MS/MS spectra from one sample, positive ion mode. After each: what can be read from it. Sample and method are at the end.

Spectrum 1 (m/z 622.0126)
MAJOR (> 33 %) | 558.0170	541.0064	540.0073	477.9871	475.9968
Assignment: Reads as inorganic or metal-containing ion. This scan alone may not settle the call. It comes off at 13.2 min.

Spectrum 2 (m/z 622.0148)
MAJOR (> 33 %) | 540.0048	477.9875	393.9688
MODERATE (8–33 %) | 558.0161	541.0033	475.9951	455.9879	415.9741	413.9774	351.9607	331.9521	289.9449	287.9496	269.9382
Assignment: Reads as inorganic or metal-containing ion. This scan alone may not settle the call. It comes off at 13.9 min.

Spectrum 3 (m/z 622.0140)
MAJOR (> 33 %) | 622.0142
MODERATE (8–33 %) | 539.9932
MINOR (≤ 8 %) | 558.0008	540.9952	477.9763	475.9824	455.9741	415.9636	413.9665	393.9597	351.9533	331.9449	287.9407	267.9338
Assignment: Reads as inorganic or metal-containing ion. It comes off at 14.0 min.

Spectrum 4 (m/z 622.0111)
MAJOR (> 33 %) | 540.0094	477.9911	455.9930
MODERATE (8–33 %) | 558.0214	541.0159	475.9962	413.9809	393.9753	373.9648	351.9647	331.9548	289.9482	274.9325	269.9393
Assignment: Reads as inorganic or metal-containing ion. This scan alone may not settle the call. It comes off at 13.2 min.

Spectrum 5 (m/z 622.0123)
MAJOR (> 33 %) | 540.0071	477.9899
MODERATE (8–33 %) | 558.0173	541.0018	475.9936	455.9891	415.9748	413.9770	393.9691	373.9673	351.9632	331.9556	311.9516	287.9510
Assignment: Reads as inorganic or metal-containing ion. This scan alone may not settle the call. It comes off at 13.3 min.

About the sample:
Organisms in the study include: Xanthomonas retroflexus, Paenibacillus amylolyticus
Instrument: microTOF LC
This injection: extract: pooled methanol, butanol and ethyl acetate; medium: 50% tryptic soy agar; time: 48 h
Project: Two-Species interaction through pH stabilisation
